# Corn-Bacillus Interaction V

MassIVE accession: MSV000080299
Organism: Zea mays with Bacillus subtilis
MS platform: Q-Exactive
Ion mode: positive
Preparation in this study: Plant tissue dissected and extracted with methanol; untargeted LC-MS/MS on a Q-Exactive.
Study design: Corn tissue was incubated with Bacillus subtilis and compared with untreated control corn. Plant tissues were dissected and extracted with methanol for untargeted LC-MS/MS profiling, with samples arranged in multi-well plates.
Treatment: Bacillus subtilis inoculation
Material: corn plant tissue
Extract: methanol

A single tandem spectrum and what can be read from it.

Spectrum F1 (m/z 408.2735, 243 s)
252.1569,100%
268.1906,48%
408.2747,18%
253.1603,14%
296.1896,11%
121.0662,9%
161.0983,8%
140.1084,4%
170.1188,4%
Tentative composition C21H39NNaO5+. Another ion of the same compound would help confirm this. (p = 0.76).
Annotated peaks: 252.1569 = C12H23NNaO3+ | 268.1906 = C15H26NO3+ | 408.2747 = C21H39NNaO5+ precursor
